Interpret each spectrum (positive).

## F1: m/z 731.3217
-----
1) [84.045,24] <C4H6NO+>
2) [86.060,12] <C4H8NO+>
3) [102.055,29] <C4H8NO2+>
4) [115.086,10] <C5H11N2O+>
5) [117.066,9] <C4H9N2O2+>
6) [118.086,13] <C5H12NO2+>
7) [127.087,87] <C6H11N2O+>
8) [145.061,11] <C5H9N2O3+>
9) [155.082,100] <C7H11N2O2+>
10) [171.077,9] <C7H11N2O3+>
11) [187.071,31] <C7H11N2O4+>
12) [199.108,75] <C9H15N2O3+>
13) [227.103,90] <C10H15N2O4+>
14) [256.093,13] <C10H14N3O5+>
15) [266.114,25] <C12H16N3O4+>
16) [284.124,81] <C12H18N3O5+>
17) [341.145,12]
18) [383.190,10]
19) [395.156,9]
20) [401.204,78]
21) [458.225,53]
22) [521.196,11]
23) [539.209,13]
24) [557.223,26]
25) [587.263,12] <C19H39N8O13+>
26) [614.250,9]
27) [713.310,20] <C29H45N8O13+ loss of H2O>
28) [731.324,100] <precursor>
-----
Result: C29H47N8O14+; most likely C29H46N8O14 as [M+H]+. No structure assigned. Retention time: 101 s.
Candidates for C29H46N8O14 [M+H]+, with the chance of each: CC(C)C(NC(=O)CNC(=O)C(CCC(=O)O)NC(=O)C1CCCN1C(=O)CNC(=O)C(CCC(=O)O)NC(=O)C(CO)NC(=O)CN)C(=O)O (in silico) (17%); not listed (83%)

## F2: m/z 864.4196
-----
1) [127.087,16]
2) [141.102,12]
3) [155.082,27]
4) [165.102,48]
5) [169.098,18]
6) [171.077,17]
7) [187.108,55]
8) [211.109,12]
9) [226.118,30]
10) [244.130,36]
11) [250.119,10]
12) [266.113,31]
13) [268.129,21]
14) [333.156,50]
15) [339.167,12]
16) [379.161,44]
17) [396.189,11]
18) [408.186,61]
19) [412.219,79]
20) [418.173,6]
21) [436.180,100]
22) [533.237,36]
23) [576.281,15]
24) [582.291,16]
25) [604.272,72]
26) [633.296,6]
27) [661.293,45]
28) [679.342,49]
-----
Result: Fragments with one fitting formula: 169.098 C8H13N2O2+, 165.102 C9H13N2O+, 155.082 C7H11N2O2+, 141.102 C7H13N2O+, 127.087 C6H11N2O+. Retention time: 109 s.

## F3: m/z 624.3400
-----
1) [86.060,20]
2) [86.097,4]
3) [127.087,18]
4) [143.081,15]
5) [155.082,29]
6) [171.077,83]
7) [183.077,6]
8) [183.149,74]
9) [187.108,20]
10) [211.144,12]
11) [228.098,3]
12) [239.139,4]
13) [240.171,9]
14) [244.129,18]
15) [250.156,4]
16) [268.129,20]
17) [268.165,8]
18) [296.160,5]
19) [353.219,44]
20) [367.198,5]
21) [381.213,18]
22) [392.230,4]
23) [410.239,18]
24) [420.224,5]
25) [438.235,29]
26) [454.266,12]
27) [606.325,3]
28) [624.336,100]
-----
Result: Candidate ion formulas, none certain: C33H46N5O7+ (100% of fragment height). Fragments with one fitting formula: 171.077 C7H11N2O3+, 155.082 C7H11N2O2+, 143.081 C6H11N2O2+, 127.087 C6H11N2O+, 86.060 C4H8NO+. Retention time: 112 s.

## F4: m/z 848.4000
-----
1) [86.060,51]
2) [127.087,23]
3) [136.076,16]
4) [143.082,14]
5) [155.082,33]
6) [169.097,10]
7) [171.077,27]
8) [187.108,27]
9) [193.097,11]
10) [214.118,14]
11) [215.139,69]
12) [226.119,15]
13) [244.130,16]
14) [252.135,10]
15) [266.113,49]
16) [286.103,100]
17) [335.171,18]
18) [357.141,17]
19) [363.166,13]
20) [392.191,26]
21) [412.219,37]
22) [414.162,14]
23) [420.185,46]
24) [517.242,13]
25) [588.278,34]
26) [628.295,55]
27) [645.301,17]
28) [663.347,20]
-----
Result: Fragments with one fitting formula: 171.077 C7H11N2O3+, 169.097 C8H13N2O2+, 155.082 C7H11N2O2+, 143.082 C6H11N2O2+, 136.076 C8H10NO+, 127.087 C6H11N2O+, 86.060 C4H8NO+. Retention time: 116 s.

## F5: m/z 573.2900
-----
1) [84.081,2]
2) [86.060,63] <C4H8NO+>
3) [86.097,7] <C5H12N+>
4) [120.081,11] <C8H10N+>
5) [127.087,2]
6) [129.102,10] <C6H13N2O+>
7) [132.102,8] <C6H14NO2+>
8) [143.082,31] <C6H11N2O2+>
9) [171.077,40] <C7H11N2O3+>
10) [201.123,3]
11) [214.119,13] <C9H16N3O3+>
12) [247.129,6] <C10H19N2O5+>
13) [286.103,56] <C11H16N3O6+>
14) [304.114,10]
15) [304.149,3]
16) [371.190,3]
17) [417.198,100] <C17H29N4O8+>
18) [442.728,2]
19) [471.238,9]
-----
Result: C24H41N6O10+; most likely C24H40N6O10 as [M+H]+. No structure assigned. A better scan would help confirm this. Retention time: 116 s.

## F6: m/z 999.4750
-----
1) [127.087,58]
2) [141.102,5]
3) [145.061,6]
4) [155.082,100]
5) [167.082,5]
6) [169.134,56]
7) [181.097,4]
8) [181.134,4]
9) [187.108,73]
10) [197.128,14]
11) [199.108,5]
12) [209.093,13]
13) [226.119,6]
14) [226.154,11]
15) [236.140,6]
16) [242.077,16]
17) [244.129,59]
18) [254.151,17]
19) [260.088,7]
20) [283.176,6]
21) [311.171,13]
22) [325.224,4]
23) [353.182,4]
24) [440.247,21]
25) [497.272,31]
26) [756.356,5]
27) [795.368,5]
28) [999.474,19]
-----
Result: Fragments with one fitting formula: 155.082 C7H11N2O2+, 145.061 C5H9N2O3+, 127.087 C6H11N2O+. Retention time: 117 s.

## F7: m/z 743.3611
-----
1) [86.060,14] <C4H8NO+>
2) [86.097,4]
3) [127.087,9] <C6H11N2O+>
4) [132.102,4]
5) [141.066,5] <C6H9N2O2+>
6) [143.082,12] <C6H11N2O2+>
7) [155.081,10] <C7H11N2O2+>
8) [159.076,7] <C6H11N2O3+>
9) [171.077,33] <C7H11N2O3+>
10) [171.113,21] <C8H15N2O2+>
11) [181.097,6] <C9H13N2O2+>
12) [187.072,2]
13) [189.124,2]
14) [199.108,16] <C9H15N2O3+>
15) [238.119,10] <C11H16N3O3+>
16) [256.129,11] <C11H18N3O4+>
17) [268.129,5] <C12H18N3O4+>
18) [290.171,6]
19) [351.167,16]
20) [369.177,6]
21) [369.215,4]
22) [387.225,24]
23) [408.189,5]
24) [426.198,7]
25) [511.287,4]
26) [539.280,8]
27) [557.293,100]
28) [743.367,6]
-----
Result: C31H51N8O13+; most likely C31H50N8O13 as [M+H]+. No structure assigned. Retention time: 117 s.

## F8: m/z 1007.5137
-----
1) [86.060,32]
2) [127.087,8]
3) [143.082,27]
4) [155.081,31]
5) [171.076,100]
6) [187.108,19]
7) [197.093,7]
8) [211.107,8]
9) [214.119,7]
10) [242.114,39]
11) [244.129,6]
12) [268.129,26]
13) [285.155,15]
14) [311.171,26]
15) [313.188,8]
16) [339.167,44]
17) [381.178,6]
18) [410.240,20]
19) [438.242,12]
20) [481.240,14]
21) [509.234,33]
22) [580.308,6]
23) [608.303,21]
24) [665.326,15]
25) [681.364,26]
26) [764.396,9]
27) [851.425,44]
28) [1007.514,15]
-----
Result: Fragments with one fitting formula: 171.076 C7H11N2O3+, 143.082 C6H11N2O2+, 127.087 C6H11N2O+, 86.060 C4H8NO+. Retention time: 118 s.

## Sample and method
Source: Bacillus amyloliquefaciens
Instrument: Q Exactive
Medium: King's B agar
Treatment: monoculture
Strain: FZB42
Genotype: wild type
Time: 24 h
Study: PCL1606-amyloliquefaciens defin
Accession: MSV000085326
